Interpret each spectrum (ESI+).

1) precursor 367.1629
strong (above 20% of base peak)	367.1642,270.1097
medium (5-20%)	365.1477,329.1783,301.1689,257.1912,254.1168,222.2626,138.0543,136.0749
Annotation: Ion formula probably C19H24N2NaO4+. This scan alone may not settle the call. Eluted at 4.0 min.

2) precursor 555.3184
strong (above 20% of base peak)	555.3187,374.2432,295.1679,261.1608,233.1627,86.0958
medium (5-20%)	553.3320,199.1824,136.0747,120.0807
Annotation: Ion formula probably C30H43N4O6+. Confidence 0.59. Eluted at 3.8 min.
Annotated peaks: 86.0958 C5H12N+; 120.0807 C8H10N+; 136.0747 C8H10NO+; 261.1608 C15H21N2O2+; 374.2432 C21H32N3O3+; 555.3187 C30H43N4O6+ precursor

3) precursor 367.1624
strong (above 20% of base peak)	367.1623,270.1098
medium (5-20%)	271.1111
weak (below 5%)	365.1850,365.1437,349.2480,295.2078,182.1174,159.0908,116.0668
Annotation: Likely formula C19H24N2O4 ([M+Na]+, ion C19H24N2NaO4+). Confidence 0.82. Eluted at 3.9 min.
Annotated peaks: 159.0908 C10H11N2+; 182.1174 C10H16NO2+; 270.1098 C14H17NNaO3+ loss of C5H7NO; 367.1623 C19H24N2NaO4+ precursor

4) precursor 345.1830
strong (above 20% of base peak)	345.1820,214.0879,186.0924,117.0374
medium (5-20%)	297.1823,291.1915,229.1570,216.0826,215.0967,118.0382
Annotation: Ion formula probably C16H29N2O4S+. This scan alone may not settle the call. Confidence 0.62. Eluted at 4.0 min.
Annotated peaks: 117.0374 C5H9OS+; 345.1820 C16H29N2O4S+ precursor

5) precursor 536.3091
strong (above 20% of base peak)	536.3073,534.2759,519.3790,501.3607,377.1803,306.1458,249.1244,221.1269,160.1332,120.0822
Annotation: Low-mass fragments fit 160.1332 C8H18NO2+. Eluted at 3.8 min.

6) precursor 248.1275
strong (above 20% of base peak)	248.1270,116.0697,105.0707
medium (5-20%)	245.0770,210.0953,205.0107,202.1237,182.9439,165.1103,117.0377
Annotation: Likely formula C14H17NO3 ([M+H]+, ion C14H18NO3+). Eluted at 3.9 min.

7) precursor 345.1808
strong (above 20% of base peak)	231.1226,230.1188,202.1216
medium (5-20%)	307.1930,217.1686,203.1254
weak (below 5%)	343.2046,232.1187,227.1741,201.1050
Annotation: Composition C19H25N2O4+; not identified further. This scan alone may not settle the call. Eluted at 3.9 min.

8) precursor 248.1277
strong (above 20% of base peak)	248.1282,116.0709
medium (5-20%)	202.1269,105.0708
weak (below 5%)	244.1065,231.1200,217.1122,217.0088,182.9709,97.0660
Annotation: Likely formula C14H17NO3 ([M+H]+, ion C14H18NO3+). This scan alone may not settle the call. Confidence 0.81. Eluted at 3.9 min.
Annotated peaks: 105.0708 C8H9+; 116.0709 C5H10NO2+; 248.1282 C14H18NO3+ precursor
Structure candidates for C14H17NO3 [M+H]+, most likely first: 1-(3-phenylpropanoyl)pyrrolidine-2-carboxylic acid, O=C(O)C1CCCN1C(=O)CCc1ccccc1, p=10%; 1-[2-(4-methylphenyl)acetyl]pyrrolidine-2-carboxylic acid, Cc1ccc(CC(=O)N2CCCC2C(=O)O)cc1 (in silico), p=6%; something else, p=84%

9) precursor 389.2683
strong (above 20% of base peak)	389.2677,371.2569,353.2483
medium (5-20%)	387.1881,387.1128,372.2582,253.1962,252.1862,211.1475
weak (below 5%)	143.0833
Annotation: Likely formula C24H36O4 ([M+H]+, ion C24H37O4+). Class: Steroids and steroid derivatives. Confidence 0.73. Eluted at 3.9 min.
Annotated peaks: 211.1475 C16H19+; 252.1862 C19H24+•; 253.1962 C19H25+; 353.2483 C24H33O2+ loss of 2 H2O; 371.2569 C24H35O3+ loss of H2O; 389.2677 C24H37O4+ precursor
Structure candidates for C24H36O4 [M+H]+, most likely first: 3,12-Diketocholanic acid, CC(CCC(=O)O)C1CCC2C3CCC4CC(=O)CCC4(C)C3CC(=O)C12C, p=20%; 7alpha-hydroxy-3-oxochol-4-en-24-oate, CC(CCC(=O)O)C1CCC2C3C(O)CC4=CC(=O)CCC4(C)C3CCC12C, p=6%; 3,11-Dioxo-5beta-cholan-24-oic Acid, CC(CCC(=O)O)C1CCC2C3CCC4CC(=O)CCC4(C)C3C(=O)CC12C, p=5%; something else, p=69%

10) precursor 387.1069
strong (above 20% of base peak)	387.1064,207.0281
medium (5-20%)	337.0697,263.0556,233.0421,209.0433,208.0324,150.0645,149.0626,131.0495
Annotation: Likely formula C20H18O8 ([M+H]+, ion C20H19O8+). Confidence 0.81. Eluted at 4.0 min.
Annotated peaks: 131.0495 C9H7O+; 207.0281 C10H7O5+; 209.0433 C10H9O5+; 263.0556 C13H11O6+; 337.0697 C19H13O6+ loss of CH6O2; 387.1064 C20H19O8+ precursor
Structure candidates for C20H18O8 [M+H]+, most likely first: Cleomiscosin A, COc1cc(C2Oc3c(OC)cc4ccc(=O)oc4c3OC2CO)ccc1O, p=20%; Cleomiscosin B, COc1cc(C2Oc3c(c(OC)cc4ccc(=O)oc34)OC2CO)ccc1O, p=13%; COc1ccc(C2Oc3c(OC)cc4ccc(=O)oc4c3OC2CO)cc1O, p=5%; COc1cc(O)cc(C2Oc3c(c(OC)cc4ccc(=O)oc34)OC2CO)c1, p=5%; something else, p=57%

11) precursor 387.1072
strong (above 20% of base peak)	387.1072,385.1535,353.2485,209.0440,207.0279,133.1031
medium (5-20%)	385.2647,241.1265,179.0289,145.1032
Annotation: Composition C20H19O8+; not identified further. This scan alone may not settle the call. Much of the strong signal is not assigned to this ion. Eluted at 4.1 min.

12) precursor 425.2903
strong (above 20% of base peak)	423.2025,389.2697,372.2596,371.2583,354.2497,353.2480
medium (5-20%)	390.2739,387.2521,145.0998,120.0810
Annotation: Ranked ion formulas (unconfirmed): C25H37N4O2+ 0.19. Neutral losses: 2 H2O to 389.2697, 3 H2O to 371.2583. Low-mass fragments fit 120.0810 C8H10N+. Eluted at 3.9 min.

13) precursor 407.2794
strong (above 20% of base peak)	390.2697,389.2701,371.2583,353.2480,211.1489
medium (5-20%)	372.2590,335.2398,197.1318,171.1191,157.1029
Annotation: [M+H]+ of C24H38O5; a weak lead is 3-Dehydrocholic acid, CC(CCC(=O)O)C1CCC2C3C(O)CC4CC(=O)CCC4(C)C3CC(O)C12C or something close to it. Class: Steroids and steroid derivatives. Confidence 0.51. Eluted at 3.9 min.
Annotated peaks: 197.1318 C15H17+; 211.1489 C16H19+; 353.2480 C24H33O2+ loss of 3 H2O; 371.2583 C24H35O3+ loss of 2 H2O; 389.2701 C24H37O4+ loss of H2O
Structure candidates for C24H38O5 [M+H]+, most likely first: 3-Dehydrocholic acid, CC(CCC(=O)O)C1CCC2C3C(O)CC4CC(=O)CCC4(C)C3CC(O)C12C, p=24%; something else, p=76%

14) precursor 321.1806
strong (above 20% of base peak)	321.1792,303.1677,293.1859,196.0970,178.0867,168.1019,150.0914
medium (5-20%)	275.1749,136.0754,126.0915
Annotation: Likely formula C17H24N2O4 ([M+H]+, ion C17H25N2O4+). Confidence 0.88. Eluted at 3.9 min.
Annotated peaks: 126.0915 C7H12NO+; 136.0754 C8H10NO+; 150.0914 C9H12NO+; 168.1019 C9H14NO2+; 178.0867 C10H12NO2+; 196.0970 C10H14NO3+; 275.1749 C16H23N2O2+ loss of CH2O2; 293.1859 C16H25N2O3+ loss of CO; 321.1792 C17H25N2O4+ precursor

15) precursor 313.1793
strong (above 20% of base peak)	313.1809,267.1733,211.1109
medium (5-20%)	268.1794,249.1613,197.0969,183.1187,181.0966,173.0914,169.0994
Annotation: Composition C20H25O3+; not identified further. This scan alone may not settle the call. Confidence 0.98. Eluted at 4.1 min.
Annotated peaks: 197.0969 C14H13O+; 211.1109 C15H15O+; 267.1733 C19H23O+ loss of CH2O2; 313.1809 C20H25O3+ precursor

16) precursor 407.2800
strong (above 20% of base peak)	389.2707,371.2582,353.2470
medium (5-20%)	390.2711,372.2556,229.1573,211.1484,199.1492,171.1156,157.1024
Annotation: Composition C24H39O5+; not identified further. This scan alone may not settle the call. Confidence 0.98. Eluted at 3.9 min.
Annotated peaks: 211.1484 C16H19+; 353.2470 C24H33O2+ loss of 3 H2O; 371.2582 C24H35O3+ loss of 2 H2O
Structure candidates for C24H38O5 [M+H]+, most likely first: 3-alpha-7-beta-12-keto, CC(CCC(=O)O)C1CCC2C3C(O)CC4CC(O)CCC4(C)C3CC(=O)C12C, p=6%; 7-Ketodeoxycholic acid, CC(CCC(=O)O)C1CCC2C3C(=O)CC4CC(O)CCC4(C)C3CC(O)C12C, p=4%; 3alpha,12beta-Dihydroxy-11-oxo-5beta-cholan-24-oic Acid, CC(CCC(=O)O)C1CCC2C3CCC4CC(O)CCC4(C)C3C(=O)C(O)C12C, p=3%; something else, p=87%

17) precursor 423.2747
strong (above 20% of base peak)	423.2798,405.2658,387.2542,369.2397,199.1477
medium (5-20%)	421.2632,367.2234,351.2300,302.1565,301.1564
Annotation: Composition C24H39O6+; not identified further. Eluted at 4.1 min.

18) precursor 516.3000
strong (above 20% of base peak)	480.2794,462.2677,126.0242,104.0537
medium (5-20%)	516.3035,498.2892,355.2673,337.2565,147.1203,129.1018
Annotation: Likely formula C26H45NO7S ([M+H]+, ion C26H46NO7S+). Class: Steroids and steroid derivatives. Confidence 0.78. Eluted at 4.0 min.
Annotated peaks: 104.0537 C4H10NS+; 147.1203 C8H19S+; 337.2565 C21H37OS+; 355.2673 C21H39O2S+; 462.2677 C26H40NO4S+ loss of 3 H2O; 480.2794 C26H42NO5S+ loss of 2 H2O; 498.2892 C26H44NO6S+ loss of H2O; 516.3035 C26H46NO7S+ precursor
Structure candidates for C26H45NO7S [M+H]+, most likely first: taurohyocholic acid, CC(CCC(=O)NCCS(=O)(=O)O)C1CCC2C3C(O)C(O)C4CC(O)CCC4(C)C3CCC12C, p=18%; CC(CCC(=O)NCCS(=O)(=O)O)C1CCC2C3(O)CCC4CC(O)CCC4(C)C3CC(O)C12C, p=7%; something else, p=75%

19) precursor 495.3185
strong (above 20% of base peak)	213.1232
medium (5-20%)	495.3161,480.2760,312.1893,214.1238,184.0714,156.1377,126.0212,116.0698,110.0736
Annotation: Ion formula probably C25H43N4O6+. Confidence 0.67. Eluted at 4.1 min.
Annotated peaks: 116.0698 C5H10NO2+; 156.1377 C9H18NO+; 184.0714 C7H10N3O3+; 213.1232 C10H17N2O3+; 495.3161 C25H43N4O6+ precursor

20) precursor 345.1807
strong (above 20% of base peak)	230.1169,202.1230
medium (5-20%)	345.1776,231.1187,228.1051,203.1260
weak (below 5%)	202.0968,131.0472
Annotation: Likely formula C19H24N2O4 ([M+H]+, ion C19H25N2O4+). Confidence 0.74. Eluted at 4.0 min.
Annotated peaks: 202.1230 C13H16NO+; 230.1169 C14H16NO2+; 345.1776 C19H25N2O4+ precursor
Structure candidates for C19H24N2O4 [M+H]+, most likely first: CC(C)C(NC(=O)C=Cc1ccccc1)C(=O)N1CCCC1C(=O)O, p=16%; O=C(O)C1CCCN1C(=O)C1CCCN1C(=O)CCc1ccccc1 (in silico), p=7%; something else, p=77%

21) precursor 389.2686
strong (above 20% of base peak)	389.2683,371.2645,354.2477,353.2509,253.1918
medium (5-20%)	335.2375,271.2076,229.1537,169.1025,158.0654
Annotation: Composition C24H37O4+; not identified further. Eluted at 3.9 min.

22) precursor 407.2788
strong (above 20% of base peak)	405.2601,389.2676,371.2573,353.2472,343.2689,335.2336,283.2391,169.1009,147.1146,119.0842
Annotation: Likely formula C24H38O5 ([M+H]+, ion C24H39O5+). Eluted at 4.0 min.

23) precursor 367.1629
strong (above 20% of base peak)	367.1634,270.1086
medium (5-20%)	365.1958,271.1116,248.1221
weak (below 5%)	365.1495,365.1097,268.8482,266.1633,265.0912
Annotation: Ion formula probably C19H24N2NaO4+. This scan alone may not settle the call. Confidence 0.81. Eluted at 3.9 min.
Annotated peaks: 270.1086 C14H17NNaO3+ loss of C5H7NO; 367.1634 C19H24N2NaO4+ precursor

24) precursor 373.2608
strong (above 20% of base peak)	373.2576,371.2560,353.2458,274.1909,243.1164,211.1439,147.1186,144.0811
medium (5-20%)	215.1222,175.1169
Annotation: Composition C21H33N4O2+; not identified further. This scan alone may not settle the call. Much of the strong signal is not assigned to this ion. Eluted at 3.8 min.

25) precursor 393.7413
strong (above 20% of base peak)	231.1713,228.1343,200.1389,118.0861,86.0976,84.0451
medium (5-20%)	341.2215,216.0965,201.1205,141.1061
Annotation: Low-mass fragments fit 118.0861 C5H12NO2+, 84.0451 C4H6NO+. Eluted at 3.8 min.

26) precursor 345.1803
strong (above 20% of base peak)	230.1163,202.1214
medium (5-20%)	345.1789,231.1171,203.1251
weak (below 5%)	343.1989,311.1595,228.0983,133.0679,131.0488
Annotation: Composition C19H25N2O4+; not identified further. This scan alone may not settle the call. Eluted at 3.9 min.

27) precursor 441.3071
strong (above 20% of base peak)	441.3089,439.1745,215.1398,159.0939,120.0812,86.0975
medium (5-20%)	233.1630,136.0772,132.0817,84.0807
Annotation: Likely formula C22H40N4O5 ([M+H]+, ion C22H41N4O5+). Class: Polypeptides. This scan alone may not settle the call. Confidence 0.90. Eluted at 4.0 min.
Annotated peaks: 84.0807 C5H10N+; 120.0812 C8H10N+; 132.0817 C9H10N+; 215.1398 C10H19N2O3+; 441.3089 C22H41N4O5+ precursor
Structure candidates for C22H40N4O5 [M+H]+, most likely first: CCC(C)C(NC(=O)C(N)CC(C)C)C(=O)N1CCCC1C(=O)NC(C(=O)O)C(C)C (in silico), p=4%; CC(C)CC(N)C(=O)NC(CC(C)C)C(=O)N1CCCC1C(=O)NC(C(=O)O)C(C)C (in silico), p=4%; CCC(C)C(N)C(=O)NC(C(=O)N1CCCC1C(=O)NC(C(=O)O)C(C)C)C(C)CC (in silico), p=3%; something else, p=89%

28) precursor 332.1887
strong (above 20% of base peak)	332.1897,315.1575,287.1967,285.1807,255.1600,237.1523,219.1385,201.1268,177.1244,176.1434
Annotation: Ion formula probably C16H30NO4S+. This scan alone may not settle the call. Eluted at 4.1 min.

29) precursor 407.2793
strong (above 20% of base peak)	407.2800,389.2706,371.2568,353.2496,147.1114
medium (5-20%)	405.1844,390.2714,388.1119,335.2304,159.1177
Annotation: Composition C24H39O5+; not identified further. Eluted at 4.0 min.

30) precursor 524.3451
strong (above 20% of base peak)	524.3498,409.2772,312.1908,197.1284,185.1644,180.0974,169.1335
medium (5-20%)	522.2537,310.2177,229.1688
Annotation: Low-mass fragments fit 169.1335 C9H17N2O+. Eluted at 3.9 min.

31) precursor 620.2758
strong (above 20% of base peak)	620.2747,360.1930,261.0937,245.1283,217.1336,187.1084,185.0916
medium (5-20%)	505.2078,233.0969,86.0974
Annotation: Likely formula C29H41N5O8S ([M+H]+, ion C29H42N5O8S+). Class: Polypeptides. This scan alone may not settle the call. Confidence 0.85. Eluted at 3.8 min.
Annotated peaks: 185.0916 C8H13N2O3+; 187.1084 C8H15N2O3+; 217.1336 C13H17N2O+; 233.0969 C17H13O+; 245.1283 C14H17N2O2+; 261.0937 C15H17O2S+; 505.2078 C27H29N4O6+; 620.2747 C29H42N5O8S+ precursor
Structure candidates for C29H41N5O8S [M+H]+, most likely first: CSCCC(NC(=O)C(N)CCC(=O)O)C(=O)N1CCCC1C(=O)NC(Cc1ccccc1)C(=O)N1CCCC1C(=O)O (in silico), p=19%; something else, p=81%

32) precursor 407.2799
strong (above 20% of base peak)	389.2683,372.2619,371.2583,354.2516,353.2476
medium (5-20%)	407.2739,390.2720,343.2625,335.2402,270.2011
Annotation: Composition C24H39O5+; not identified further. This scan alone may not settle the call. Confidence 0.98. Eluted at 3.8 min.
Annotated peaks: 343.2625 C23H35O2+ loss of CH2O2 + H2O; 353.2476 C24H33O2+ loss of 3 H2O; 371.2583 C24H35O3+ loss of 2 H2O; 389.2683 C24H37O4+ loss of H2O
Structure candidates, most likely first: CC(CCC(=O)O)C1CCC2C3C(O)C(O)C4CC(O)CCC4(C)C3CC(O)C12C as [M+H-H2O]+, p=6%; 7-Ketodeoxycholic acid, CC(CCC(=O)O)C1CCC2C3C(=O)CC4CC(O)CCC4(C)C3CC(O)C12C as [M+H]+, p=5%; 3alpha,12beta-Dihydroxy-11-oxo-5beta-cholan-24-oic Acid, CC(CCC(=O)O)C1CCC2C3CCC4CC(O)CCC4(C)C3C(=O)C(O)C12C as [M+H]+, p=3%; 3-alpha-7-beta-12-keto, CC(CCC(=O)O)C1CCC2C3C(O)CC4CC(O)CCC4(C)C3CC(=O)C12C as [M+H]+, p=3%; something else, p=83%

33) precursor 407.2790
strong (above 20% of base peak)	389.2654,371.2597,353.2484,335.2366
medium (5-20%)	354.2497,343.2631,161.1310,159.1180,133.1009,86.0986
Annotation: Likely formula C24H38O5 ([M+H]+, ion C24H39O5+). Eluted at 3.8 min.

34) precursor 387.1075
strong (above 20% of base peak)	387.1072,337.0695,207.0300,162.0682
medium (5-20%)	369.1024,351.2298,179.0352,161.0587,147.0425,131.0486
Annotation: Likely formula C20H18O8 ([M+H]+, ion C20H19O8+). This scan alone may not settle the call. Confidence 0.80. Eluted at 4.1 min.
Annotated peaks: 131.0486 C9H7O+; 161.0587 C10H9O2+; 162.0682 C10H10O2+•; 337.0695 C19H13O6+ loss of CH6O2; 387.1072 C20H19O8+ precursor
Structure candidates for C20H18O8 [M+H]+, most likely first: Cleomiscosin A, COc1cc(C2Oc3c(OC)cc4ccc(=O)oc4c3OC2CO)ccc1O, p=19%; Cleomiscosin B, COc1cc(C2Oc3c(c(OC)cc4ccc(=O)oc34)OC2CO)ccc1O, p=14%; COc1ccc(C2Oc3c(OC)cc4ccc(=O)oc4c3OC2CO)cc1O, p=12%; COc1cc(C2Oc3c(CO)cc4ccc(=O)oc4c3OC2CO)ccc1O, p=4%; something else, p=51%

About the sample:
Organism or sample type: Mus musculus
Instrument: maXis
Study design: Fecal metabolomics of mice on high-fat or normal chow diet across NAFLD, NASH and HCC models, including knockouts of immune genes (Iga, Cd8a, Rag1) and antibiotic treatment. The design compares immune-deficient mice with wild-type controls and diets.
Sample metadata: antibiotics: none; strain: C57Bl/6; genotype: Iga knockout; time: 6 months; method: reverse phase C18, ESI positive, maXis Impact HD; material: feces; health: NASH, obesity, no IgA; treatment: high-fat diet; extract: ethanol-water (9:1)
Dataset: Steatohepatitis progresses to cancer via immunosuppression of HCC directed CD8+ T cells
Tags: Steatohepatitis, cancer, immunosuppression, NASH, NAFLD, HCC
